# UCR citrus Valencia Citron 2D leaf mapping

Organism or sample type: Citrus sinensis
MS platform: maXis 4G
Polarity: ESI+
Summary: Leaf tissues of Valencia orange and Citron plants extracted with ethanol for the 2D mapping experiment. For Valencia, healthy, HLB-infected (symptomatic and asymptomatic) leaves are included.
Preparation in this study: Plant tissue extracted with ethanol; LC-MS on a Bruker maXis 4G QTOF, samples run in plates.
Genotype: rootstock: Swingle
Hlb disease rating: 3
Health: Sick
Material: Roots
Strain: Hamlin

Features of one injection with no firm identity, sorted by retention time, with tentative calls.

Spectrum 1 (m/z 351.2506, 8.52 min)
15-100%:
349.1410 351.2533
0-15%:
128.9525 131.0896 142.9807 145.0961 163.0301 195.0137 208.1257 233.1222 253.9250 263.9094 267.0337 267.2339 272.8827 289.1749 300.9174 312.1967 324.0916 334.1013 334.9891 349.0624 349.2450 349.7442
Composition C19H36NaO4+; not identified further. Another ion of the same compound would help confirm this.

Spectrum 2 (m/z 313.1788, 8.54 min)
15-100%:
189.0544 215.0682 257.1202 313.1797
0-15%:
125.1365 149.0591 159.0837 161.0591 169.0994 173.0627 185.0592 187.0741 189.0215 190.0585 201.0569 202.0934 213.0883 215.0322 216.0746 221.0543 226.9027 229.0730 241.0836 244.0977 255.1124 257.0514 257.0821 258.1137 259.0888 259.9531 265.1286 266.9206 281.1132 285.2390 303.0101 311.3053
Assigned ions: 215.0682 C13H11O3+, 189.0544 C11H9O3+. Ion C20H25O3+, likely [M+H]+ of C20H24O3; structure open. Confidence 0.84.

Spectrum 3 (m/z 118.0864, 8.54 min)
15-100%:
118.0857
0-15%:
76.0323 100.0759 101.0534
Precursor loses H2O to 100.0759. Composition C5H12NO2+; not identified further.

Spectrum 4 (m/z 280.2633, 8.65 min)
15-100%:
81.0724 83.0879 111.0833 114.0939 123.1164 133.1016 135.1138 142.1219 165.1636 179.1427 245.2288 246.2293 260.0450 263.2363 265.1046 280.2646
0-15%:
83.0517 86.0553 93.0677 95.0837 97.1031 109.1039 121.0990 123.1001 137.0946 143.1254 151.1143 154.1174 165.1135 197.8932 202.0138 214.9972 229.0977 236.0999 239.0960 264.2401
Precursor loses NH3 to 263.2363. Assigned ions: 263.2363 C18H31O+, 179.1427 C12H19O+, 165.1636 C12H21+, 142.1219 C8H16NO+, 133.1016 C10H13+, 123.1164 C9H15+. A weak lead: FA 18:2 amide, C18H33NO, [M+H]+. Much of the strong signal is not assigned to this ion.

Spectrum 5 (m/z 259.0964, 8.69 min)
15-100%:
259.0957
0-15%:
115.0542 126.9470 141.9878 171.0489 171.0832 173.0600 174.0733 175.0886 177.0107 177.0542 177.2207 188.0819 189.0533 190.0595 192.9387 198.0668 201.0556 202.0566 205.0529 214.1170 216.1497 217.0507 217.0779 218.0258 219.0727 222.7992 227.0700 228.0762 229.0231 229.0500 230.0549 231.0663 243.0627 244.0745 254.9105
Precursor loses C2H4 to 231.0663, CH4O to 227.0700, C3H6 to 217.0507. Ion C15H15O4+, likely [M+H]+ of C15H14O4; structure open. Confidence 0.76.
Possible structures for C15H14O4 [M+H]+ (probability): Ptaeroxylin, CC1=CCc2c(cc3oc(C)cc(=O)c3c2O)OC1 0.04; 5-hydroxy-2,2,8-trimethylpyrano[2,3-f]chromen-10-one, Cc1cc(=O)c2c3c(c(O)cc2o1)C=CC(C)(C)O3 0.04; 5-Methoxyseselin, COc1cc2c(c3oc(=O)ccc13)C=CC(C)(C)O2 0.03; none of these 0.89

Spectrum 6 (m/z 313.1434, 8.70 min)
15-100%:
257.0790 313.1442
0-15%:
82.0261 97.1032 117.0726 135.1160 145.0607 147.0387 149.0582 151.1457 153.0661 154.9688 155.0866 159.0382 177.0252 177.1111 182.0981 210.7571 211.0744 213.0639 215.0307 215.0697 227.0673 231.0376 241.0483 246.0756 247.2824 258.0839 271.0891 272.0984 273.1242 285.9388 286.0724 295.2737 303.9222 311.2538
Precursor loses C4H8 to 257.0790. Main product ions: 257.0790 C15H13O4+, 215.0697 C13H11O3+, 211.0744 C14H11O2+, 155.0866 C12H11+, 149.0582 C9H9O2+, 135.1160 C10H15+. Tentative composition C19H21O4+. Possibly formed in the source. Confidence 0.84.

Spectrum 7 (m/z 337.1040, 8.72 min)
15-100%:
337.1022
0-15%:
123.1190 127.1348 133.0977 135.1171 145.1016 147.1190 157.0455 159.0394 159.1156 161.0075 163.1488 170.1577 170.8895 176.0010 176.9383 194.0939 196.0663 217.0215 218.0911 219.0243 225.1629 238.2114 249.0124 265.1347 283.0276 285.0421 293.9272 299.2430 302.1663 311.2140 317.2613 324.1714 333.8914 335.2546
Small ions: 145.1016 C11H13+, 135.1171 C10H15+. No formula scored well. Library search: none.

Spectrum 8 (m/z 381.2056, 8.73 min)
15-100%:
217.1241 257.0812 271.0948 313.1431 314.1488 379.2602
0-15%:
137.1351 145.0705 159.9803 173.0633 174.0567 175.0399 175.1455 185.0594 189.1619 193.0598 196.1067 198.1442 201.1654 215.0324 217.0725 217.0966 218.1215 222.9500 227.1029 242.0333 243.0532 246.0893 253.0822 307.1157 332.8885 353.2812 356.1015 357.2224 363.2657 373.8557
Precursor loses C5H8 to 313.1431. Peaks explained: 313.1431 C19H21O4+, 257.0812 C15H13O4+, 217.1241 C14H17O2+. Ion C24H29O4+, likely [M+H]+ of C24H28O4; structure open. Confidence 0.81.
Possible structures for C24H28O4 [M+H]+ (probability): Ponfolin, C=CC(C)(C)Oc1c2c(c(C(C)(C)C=C)c3oc(=O)ccc13)OC(C)(C)C=C2 0.34; none of these 0.66

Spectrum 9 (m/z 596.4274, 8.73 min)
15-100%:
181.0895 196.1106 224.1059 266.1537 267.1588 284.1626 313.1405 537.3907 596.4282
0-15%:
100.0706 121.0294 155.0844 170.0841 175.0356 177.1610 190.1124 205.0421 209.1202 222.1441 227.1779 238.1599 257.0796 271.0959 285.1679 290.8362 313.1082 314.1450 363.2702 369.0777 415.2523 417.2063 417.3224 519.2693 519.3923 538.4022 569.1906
Candidate ion formulas, none certain: C32H58N3O7+ (score 0.11, explains 89%). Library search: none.

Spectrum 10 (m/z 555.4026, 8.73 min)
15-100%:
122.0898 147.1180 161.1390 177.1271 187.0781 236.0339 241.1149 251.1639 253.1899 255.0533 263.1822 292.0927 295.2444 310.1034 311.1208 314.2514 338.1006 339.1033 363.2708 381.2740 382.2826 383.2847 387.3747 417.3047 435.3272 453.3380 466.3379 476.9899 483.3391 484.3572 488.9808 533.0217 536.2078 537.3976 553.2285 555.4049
Tentative composition C35H55O5+. A better scan would help confirm this.

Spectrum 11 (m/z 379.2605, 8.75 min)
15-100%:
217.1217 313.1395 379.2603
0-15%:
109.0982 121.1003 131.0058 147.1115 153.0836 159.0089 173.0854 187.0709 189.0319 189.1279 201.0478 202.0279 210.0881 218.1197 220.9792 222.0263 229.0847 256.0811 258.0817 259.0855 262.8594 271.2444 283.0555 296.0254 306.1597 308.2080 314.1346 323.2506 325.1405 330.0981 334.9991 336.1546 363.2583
Tentative composition C24H36NaO2+. Another ion of the same compound would help confirm this.

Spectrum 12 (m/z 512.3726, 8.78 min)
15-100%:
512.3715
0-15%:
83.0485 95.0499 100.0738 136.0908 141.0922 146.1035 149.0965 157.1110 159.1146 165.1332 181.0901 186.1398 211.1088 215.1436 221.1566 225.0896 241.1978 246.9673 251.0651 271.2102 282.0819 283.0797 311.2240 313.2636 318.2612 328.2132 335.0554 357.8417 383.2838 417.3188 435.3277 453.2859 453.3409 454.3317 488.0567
Tentative composition C32H50NO4+. A better scan would help confirm this.

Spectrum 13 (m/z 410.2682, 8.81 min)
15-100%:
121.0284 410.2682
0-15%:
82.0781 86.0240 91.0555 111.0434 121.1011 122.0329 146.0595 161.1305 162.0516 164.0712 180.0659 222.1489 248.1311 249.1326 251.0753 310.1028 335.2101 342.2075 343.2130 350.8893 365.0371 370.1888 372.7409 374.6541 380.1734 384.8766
Tentative composition C26H36NO3+. Confidence 0.81.

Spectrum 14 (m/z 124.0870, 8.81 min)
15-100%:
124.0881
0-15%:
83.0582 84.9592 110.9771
Composition C6H10N3+; not identified further. A better scan would help confirm this.

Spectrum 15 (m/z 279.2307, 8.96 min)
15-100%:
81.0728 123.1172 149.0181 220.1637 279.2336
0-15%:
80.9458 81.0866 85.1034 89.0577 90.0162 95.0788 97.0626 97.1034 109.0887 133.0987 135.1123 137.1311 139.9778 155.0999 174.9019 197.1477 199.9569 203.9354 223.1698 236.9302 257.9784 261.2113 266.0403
Precursor loses C4H8 to 223.1698. Composition C18H31O2+; not identified further. A better scan would help confirm this. Much of the strong signal is not assigned to this ion.
